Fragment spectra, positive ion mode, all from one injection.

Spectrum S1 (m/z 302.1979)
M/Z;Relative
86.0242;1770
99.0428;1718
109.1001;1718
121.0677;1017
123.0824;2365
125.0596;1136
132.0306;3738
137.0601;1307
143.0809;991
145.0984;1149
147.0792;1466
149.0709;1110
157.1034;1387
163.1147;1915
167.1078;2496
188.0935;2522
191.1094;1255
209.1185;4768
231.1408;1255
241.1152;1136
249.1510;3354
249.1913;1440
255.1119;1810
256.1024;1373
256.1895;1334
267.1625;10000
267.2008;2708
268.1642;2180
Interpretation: Best ion formula, uncertain: C15H28NO5+. Observed at 3.1 min.

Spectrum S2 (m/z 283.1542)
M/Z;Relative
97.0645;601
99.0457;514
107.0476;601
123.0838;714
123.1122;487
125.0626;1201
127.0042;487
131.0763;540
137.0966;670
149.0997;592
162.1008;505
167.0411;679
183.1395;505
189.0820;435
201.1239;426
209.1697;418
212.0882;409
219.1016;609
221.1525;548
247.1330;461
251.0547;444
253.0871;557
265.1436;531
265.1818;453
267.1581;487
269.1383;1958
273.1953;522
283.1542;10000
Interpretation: Best ion formula, uncertain: C15H23O5+. A better scan would help confirm this. Observed at 3.1 min.

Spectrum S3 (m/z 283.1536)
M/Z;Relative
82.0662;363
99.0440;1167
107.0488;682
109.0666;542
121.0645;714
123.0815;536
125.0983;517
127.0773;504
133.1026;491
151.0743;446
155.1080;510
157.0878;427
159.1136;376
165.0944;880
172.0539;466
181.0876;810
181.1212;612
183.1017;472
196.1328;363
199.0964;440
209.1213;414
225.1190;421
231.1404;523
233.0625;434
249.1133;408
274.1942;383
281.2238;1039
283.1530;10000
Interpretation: By mass alone: 159.1136 C7H15N2O2+, 123.0815 C8H11O+. Observed at 3.1 min.

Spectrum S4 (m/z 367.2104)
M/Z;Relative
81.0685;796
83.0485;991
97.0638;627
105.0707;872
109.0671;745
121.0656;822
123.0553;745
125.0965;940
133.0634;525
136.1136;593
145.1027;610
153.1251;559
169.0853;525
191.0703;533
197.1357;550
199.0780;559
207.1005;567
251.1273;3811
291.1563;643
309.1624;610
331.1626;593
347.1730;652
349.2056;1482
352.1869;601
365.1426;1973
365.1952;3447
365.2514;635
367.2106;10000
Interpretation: Best ion formula, uncertain: C18H32NaO6+. Observed at 3.1 min.

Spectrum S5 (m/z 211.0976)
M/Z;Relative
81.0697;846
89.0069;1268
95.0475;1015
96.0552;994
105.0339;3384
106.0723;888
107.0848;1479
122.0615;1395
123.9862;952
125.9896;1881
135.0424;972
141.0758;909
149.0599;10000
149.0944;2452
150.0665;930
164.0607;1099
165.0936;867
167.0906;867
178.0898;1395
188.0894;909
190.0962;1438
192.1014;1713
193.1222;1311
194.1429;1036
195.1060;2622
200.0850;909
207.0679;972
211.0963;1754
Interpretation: Likely formula C11H14O4 ([M+H]+, ion C11H15O4+). Observed at 3.1 min.

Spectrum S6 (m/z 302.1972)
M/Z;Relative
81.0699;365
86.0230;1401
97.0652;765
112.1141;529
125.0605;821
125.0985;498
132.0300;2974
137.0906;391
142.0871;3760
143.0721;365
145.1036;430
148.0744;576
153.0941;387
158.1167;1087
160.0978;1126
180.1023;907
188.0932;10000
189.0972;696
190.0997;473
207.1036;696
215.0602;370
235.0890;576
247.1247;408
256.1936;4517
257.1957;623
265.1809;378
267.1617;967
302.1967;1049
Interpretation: Ion formula C15H28NO5+; adduct and structure open. A better scan would help confirm this. Estimated probability 0.97. Observed at 3.1 min.
Fragment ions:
- 302.1967 C15H28NO5+ (precursor)
- 188.0932 C8H14NO4+
- 160.0978 C7H14NO3+
- 125.0605 C7H9O2+
- 97.0652 C6H9O+

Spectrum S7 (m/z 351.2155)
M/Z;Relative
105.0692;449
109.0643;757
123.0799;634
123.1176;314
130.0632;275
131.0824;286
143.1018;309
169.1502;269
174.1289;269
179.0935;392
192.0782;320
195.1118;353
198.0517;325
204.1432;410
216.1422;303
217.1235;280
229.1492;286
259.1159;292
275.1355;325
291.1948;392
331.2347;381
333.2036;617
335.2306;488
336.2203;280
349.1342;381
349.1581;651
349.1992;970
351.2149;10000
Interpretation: Best ion formula, uncertain: C18H32NaO5+. A better scan would help confirm this. Observed at 3.1 min.

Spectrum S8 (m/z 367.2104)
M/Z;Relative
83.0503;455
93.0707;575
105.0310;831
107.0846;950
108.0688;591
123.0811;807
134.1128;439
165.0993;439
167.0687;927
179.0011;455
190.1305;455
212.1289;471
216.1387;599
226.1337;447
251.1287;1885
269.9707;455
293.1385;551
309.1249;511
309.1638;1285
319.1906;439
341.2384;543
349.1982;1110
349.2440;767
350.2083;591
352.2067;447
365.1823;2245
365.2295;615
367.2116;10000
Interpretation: Best ion formula, uncertain: C18H32NaO6+. Observed at 3.1 min.

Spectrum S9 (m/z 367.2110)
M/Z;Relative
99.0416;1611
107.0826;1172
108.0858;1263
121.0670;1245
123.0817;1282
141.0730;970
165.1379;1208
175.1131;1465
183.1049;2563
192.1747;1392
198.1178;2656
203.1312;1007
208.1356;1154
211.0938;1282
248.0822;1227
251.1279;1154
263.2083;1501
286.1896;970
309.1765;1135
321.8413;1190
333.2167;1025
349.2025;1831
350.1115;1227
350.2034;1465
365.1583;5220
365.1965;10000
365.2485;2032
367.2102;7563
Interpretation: Best ion formula, uncertain: C18H32NaO6+. A better scan would help confirm this. Observed at 3.2 min.

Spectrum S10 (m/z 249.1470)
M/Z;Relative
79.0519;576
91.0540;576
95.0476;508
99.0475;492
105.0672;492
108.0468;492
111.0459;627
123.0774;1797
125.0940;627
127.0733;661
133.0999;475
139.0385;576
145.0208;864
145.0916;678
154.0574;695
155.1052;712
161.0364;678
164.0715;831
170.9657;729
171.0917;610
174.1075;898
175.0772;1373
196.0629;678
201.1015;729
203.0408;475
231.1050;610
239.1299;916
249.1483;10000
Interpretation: Best ion formula, uncertain: C13H22NaO3+. This ion alone may not settle the call. Observed at 3.2 min.

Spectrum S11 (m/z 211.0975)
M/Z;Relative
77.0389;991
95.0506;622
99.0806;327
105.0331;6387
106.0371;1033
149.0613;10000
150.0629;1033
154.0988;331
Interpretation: Ion formula C11H15O4+; adduct and structure open. A better scan would help confirm this. Some main peaks are unassigned, so the spectrum may be mixed. Observed at 3.2 min.

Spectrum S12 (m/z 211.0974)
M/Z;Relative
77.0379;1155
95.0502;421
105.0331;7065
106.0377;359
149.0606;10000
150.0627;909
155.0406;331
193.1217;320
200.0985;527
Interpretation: Likely 2-(2-Hydroxyethoxy)ethyl benzoate, O=C(OCCOCCO)c1ccccc1 (C11H14O4, [M+H]+). Likely class: Benzene and substituted derivatives. A better scan would help confirm this. Estimated probability 0.77. Observed at 3.2 min.
Fragment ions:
- 149.0606 C9H9O2+ (*CCOC(=O)c1ccccc1)
- 105.0331 C7H5O+ benzoyl
- 95.0502 C6H7O+
- 77.0379 C6H5+ phenyl
Structure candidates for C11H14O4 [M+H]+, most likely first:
- 0.77 2-(2-Hydroxyethoxy)ethyl benzoate, O=C(OCCOCCO)c1ccccc1
- 0.23 something else

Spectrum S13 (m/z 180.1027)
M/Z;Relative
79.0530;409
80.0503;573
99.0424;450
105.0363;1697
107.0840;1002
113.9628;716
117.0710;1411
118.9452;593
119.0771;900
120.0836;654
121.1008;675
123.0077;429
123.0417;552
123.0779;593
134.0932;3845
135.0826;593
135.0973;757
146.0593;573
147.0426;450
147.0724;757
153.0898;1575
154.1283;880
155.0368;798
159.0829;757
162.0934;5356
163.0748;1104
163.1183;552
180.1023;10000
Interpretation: Likely formula C10H13NO2 ([M+H]+, ion C10H14NO2+). Observed at 3.2 min.

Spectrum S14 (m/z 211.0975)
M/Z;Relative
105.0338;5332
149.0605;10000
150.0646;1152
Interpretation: Likely 2-(2-Hydroxyethoxy)ethyl benzoate, O=C(OCCOCCO)c1ccccc1 (C11H14O4, [M+H]+). Likely class: Benzene and substituted derivatives. Estimated probability 0.76. Observed at 3.2 min.
Fragment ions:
- 149.0605 C9H9O2+ (*CCOC(=O)c1ccccc1)
- 105.0338 C7H5O+ benzoyl
Structure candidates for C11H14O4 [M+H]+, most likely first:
- 0.76 2-(2-Hydroxyethoxy)ethyl benzoate, O=C(OCCOCCO)c1ccccc1
- 0.24 something else

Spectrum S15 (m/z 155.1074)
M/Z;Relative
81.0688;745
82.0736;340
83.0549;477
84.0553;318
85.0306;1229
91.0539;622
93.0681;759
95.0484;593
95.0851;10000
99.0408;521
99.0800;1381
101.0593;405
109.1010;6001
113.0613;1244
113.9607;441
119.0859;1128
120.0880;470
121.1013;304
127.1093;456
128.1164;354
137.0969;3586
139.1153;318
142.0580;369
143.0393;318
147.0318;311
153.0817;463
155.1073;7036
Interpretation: Likely formula C9H14O2 ([M+H]+, ion C9H15O2+). Estimated probability 0.90. Observed at 3.2 min.
Fragment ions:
- 155.1073 C9H15O2+ (precursor)
- 137.0969 C9H13O+
- 119.0859 C9H11+
- 109.1010 C8H13+
- 101.0593 C5H9O2+
- 99.0800 C6H11O+
- 95.0851 C7H11+
- 91.0539 C7H7+
Structure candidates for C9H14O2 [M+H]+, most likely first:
- 0.14 5-pent-1-enyloxolan-2-one, CCCC=CC1CCC(=O)O1
- 0.04 5-(3-methylbut-1-enyl)oxolan-2-one, CC(C)C=CC1CCC(=O)O1
- 0.82 something else

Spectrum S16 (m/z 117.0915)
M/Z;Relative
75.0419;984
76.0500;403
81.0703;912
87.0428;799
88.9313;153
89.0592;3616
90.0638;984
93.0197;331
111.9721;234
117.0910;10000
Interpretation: Likely formula C6H12O2 ([M+H]+, ion C6H13O2+). A better scan would help confirm this. Estimated probability 0.87. Observed at 3.2 min.
Fragment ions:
- 117.0910 C6H13O2+ (precursor)
- 89.0592 C4H9O2+
- 81.0703 C6H9+
Structure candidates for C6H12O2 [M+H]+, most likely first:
- 0.28 Butyl acetate, CCCCOC(C)=O
- 0.15 4-ethyl-5-methyl-1,3-dioxolane, CCC1OCOC1C
- 0.14 4-propyldioxolane, CCCC1COOC1
- 0.08 ethyl butanoate, CCCC(=O)OCC
- 0.35 something else

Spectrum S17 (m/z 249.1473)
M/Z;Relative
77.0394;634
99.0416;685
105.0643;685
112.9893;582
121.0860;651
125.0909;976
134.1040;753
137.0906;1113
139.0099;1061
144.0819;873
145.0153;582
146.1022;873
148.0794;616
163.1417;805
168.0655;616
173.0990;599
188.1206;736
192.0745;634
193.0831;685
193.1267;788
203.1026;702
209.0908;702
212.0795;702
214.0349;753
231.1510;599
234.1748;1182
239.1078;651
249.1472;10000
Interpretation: Best ion formula, uncertain: C13H22NaO3+. This ion alone may not settle the call. Observed at 3.3 min.

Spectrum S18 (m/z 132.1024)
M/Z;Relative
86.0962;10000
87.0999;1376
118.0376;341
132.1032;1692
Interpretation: Tentatively Leucine, CC(C)CC(N)C(=O)O or a related isomer (C6H13NO2, [M+H]+). Estimated probability 0.61. Observed at 3.3 min.
Fragment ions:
- 132.1032 C6H14NO2+ (precursor)
- 86.0962 C5H12N+
Structure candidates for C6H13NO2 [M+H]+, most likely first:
- 0.61 Leucine, CC(C)CC(N)C(=O)O
- 0.07 Isoleucine, CCC(C)C(N)C(=O)O
- 0.32 something else

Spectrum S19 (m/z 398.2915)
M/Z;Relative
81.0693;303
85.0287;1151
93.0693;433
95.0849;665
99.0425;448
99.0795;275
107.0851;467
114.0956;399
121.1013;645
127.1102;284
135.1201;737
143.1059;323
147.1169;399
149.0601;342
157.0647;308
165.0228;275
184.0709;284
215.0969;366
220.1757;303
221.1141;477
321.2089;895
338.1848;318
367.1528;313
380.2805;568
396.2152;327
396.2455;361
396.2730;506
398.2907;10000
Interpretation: Ion formula C22H40NO5+; adduct and structure open. Observed at 3.3 min.

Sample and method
Organism or sample type: Homo sapiens
Mass spectrometer: maXis
Preparation in this study: Stool extracted with ethanol/methanol, injected in 50% MeOH, C18 reversed-phase UHPLC, Bruker maXis Impact, positive-mode LC-MS/MS.
Sample: clinical group: rotavirus vaccine responder; material: stool; recent antibiotic use: <1 week; extract: ethanol extraction
Dataset: CMI - UVA Fecal Metabolomics 10.11.2018
Tags: CMI, GNPS, Fecal, Metabolomics
Accession: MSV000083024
